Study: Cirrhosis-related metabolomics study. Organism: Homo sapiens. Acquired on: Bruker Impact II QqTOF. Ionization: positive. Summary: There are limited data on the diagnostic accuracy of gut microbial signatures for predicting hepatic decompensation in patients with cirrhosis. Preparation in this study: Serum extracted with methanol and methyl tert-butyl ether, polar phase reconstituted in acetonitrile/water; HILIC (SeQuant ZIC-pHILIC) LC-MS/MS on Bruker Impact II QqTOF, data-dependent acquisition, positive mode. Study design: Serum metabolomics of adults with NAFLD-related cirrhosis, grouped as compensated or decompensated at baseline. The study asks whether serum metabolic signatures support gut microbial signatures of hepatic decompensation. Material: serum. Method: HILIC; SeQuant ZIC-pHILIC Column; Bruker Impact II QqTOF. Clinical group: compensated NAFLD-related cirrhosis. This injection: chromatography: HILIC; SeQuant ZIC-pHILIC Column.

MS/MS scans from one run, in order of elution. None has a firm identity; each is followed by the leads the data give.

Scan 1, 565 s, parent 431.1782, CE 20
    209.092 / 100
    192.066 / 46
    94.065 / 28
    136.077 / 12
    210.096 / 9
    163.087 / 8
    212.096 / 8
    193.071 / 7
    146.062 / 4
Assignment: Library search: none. Formula candidates: C17H27N4O9+ (100% of fragment height).

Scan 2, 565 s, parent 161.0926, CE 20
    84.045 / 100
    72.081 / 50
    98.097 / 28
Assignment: Likely formula C6H12N2O3 ([M+H]+, ion C6H13N2O3+).
Peak formulas, by exact mass: 72.081 C4H10N+ loss of C2H3NO3; 84.045 C4H6NO+ loss of C2H7NO2

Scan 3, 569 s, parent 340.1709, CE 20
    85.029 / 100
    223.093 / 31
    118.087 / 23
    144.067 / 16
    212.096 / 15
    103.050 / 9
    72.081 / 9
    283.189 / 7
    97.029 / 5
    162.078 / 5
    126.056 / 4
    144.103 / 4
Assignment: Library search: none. Formula candidates: C14H31NO4PS+ (87% of fragment height); C16H26N3O3S+ (93% of fragment height); C12H26N3O8+ (81% of fragment height). Fragments with one fitting formula: 118.087 C5H12NO2+, 72.081 C4H10N+.

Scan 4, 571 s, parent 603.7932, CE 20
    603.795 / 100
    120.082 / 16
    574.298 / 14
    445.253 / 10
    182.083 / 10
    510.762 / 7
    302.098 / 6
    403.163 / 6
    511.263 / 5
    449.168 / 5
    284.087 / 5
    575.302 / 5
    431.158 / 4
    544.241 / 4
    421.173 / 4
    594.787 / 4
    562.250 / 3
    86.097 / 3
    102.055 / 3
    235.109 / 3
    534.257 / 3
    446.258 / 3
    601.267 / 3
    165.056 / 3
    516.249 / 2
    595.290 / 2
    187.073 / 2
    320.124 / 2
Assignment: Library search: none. No formula scored well. Fragments with one fitting formula: 102.055 C4H8NO2+, 86.097 C5H12N+.

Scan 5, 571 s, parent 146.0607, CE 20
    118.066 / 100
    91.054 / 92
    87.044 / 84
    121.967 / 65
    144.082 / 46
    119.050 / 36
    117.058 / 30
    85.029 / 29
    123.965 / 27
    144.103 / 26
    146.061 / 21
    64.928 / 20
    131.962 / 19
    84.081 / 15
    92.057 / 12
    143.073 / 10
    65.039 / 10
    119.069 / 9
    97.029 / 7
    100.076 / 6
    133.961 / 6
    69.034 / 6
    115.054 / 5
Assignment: Composition C9H8NO+; not identified further. May be an in-source fragment.

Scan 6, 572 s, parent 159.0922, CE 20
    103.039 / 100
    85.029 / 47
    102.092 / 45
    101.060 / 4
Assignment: Best ion formula, uncertain: C10H11N2+. The call may need more than this one scan. Some main peaks are unassigned, so the spectrum may be mixed.

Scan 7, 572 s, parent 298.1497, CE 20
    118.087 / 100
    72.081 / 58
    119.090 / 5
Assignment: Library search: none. Formula candidates: C11H24NO8+ (83% of fragment height); C15H24NO3S+ (91% of fragment height). If right, neutral C11H23NO8, [M+H]+. Assuming C11H24NO8+: fragments: 118.087 C5H12NO2+, 72.081 C4H10N+. Neutral losses: C6H12O6 to 118.087.

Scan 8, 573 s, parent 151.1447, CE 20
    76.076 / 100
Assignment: Composition C6H19N2O2+; not identified further.
Peak formulas, by exact mass: 76.076 C3H10NO+ loss of C3H9NO

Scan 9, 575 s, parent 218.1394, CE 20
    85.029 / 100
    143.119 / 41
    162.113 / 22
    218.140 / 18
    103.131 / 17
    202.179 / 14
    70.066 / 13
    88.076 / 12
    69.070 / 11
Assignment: Best ion formula, uncertain: C10H20NO4+.
Peak formulas, by exact mass: 69.070 C5H9+; 70.066 C4H8N+; 85.029 C4H5O2+; 88.076 C4H10NO+; 162.113 C7H16NO3+ loss of C3H4O; 218.140 precursor

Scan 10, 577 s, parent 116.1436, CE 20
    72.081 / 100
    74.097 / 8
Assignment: Composition C7H18N+; not identified further. Class: Organonitrogen compounds. The spectrum may be mixed.
Peak formulas, by exact mass: 72.081 C4H10N+ loss of C3H8; 74.097 C4H12N+ loss of C3H6

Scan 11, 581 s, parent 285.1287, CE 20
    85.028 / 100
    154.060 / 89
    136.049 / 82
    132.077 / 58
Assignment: Likely Creatine, CN(CC(=O)O)C(=N)N (C4H9N3O2, [2M+Na]+). Class: Carboxylic acids and derivatives. This ion alone may not settle the call.
Peak formulas, by exact mass: 132.077 C4H10N3O2+

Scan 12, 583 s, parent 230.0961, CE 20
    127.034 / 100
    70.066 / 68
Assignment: Composition C9H16N3O2S+; not identified further. Class: Carboxylic acids and derivatives. This scan alone may not settle the call.
Peak formulas, by exact mass: 70.066 C4H8N+; 127.034 C5H7N2S+

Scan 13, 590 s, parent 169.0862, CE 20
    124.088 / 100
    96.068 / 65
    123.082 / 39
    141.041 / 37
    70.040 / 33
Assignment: Likely formula C9H12O3 ([M+H]+, ion C9H13O3+).
Peak formulas, by exact mass: 123.082 C8H11O+ loss of CH2O2

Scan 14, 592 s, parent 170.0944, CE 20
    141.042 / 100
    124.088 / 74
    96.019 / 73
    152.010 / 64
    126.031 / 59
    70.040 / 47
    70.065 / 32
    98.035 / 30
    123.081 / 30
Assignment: Composition C7H12N3O2+; not identified further. Class: Carboxylic acids and derivatives. This scan alone may not settle the call.
Peak formulas, by exact mass: 70.065 C4H8N+; 96.019 C3H2N3O+ loss of C4H10O; 98.035 C3H4N3O+ loss of C4H8O; 124.088 C6H10N3+ loss of CH2O2; 126.031 C4H4N3O2+ loss of C3H8

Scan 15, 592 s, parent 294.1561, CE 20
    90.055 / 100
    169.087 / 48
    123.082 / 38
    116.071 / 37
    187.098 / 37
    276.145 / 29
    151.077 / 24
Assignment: Best ion formula, uncertain: C12H24NO7+.
Peak formulas, by exact mass: 90.055 C3H8NO2+; 116.071 C5H10NO2+; 123.082 C8H11O+; 151.077 C9H11O2+; 169.087 C9H13O3+; 187.098 C9H15O4+; 276.145 C12H22NO6+ loss of H2O

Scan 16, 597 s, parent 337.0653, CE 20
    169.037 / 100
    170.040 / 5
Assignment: Likely Uric acid, O=c1[nH]c(=O)c2[nH]c(O)nc2[nH]1 (C5H4N4O3, [2M+H]+). Class: Imidazopyrimidines. This ion alone may not settle the call.
Peak formulas, by exact mass: 169.037 C5H5N4O3+

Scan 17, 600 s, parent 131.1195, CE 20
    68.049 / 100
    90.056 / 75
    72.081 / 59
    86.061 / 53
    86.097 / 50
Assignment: Best ion formula, uncertain: C6H15N2O+. This scan alone may not settle the call.
Peak formulas, by exact mass: 68.049 C4H6N+ loss of C2H9NO; 72.081 C4H10N+ loss of C2H5NO; 86.061 C4H8NO+ loss of C2H7N; 86.097 C5H12N+ loss of CH3NO

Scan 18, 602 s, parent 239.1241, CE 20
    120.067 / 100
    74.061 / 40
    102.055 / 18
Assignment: Composition C8H19N2O6+; not identified further. Class: Carboxylic acids and derivatives.
Peak formulas, by exact mass: 74.061 C3H8NO+; 102.055 C4H8NO2+; 120.067 C4H10NO3+

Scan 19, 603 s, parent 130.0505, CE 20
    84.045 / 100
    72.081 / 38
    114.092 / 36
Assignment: Best ion formula, uncertain: C5H8NO3+.
Peak formulas, by exact mass: 84.045 C4H6NO+ loss of CH2O2
Ranked candidates: glutamic acid, NC(CCC(=O)O)C(=O)O as [M+H-H2O]+: 30%; 4-hydroxy-2,3-dihydro-1H-pyrrole-2-carboxylic acid, O=C(O)C1CC(O)=CN1 as [M+H]+: 4%; something else: 66%
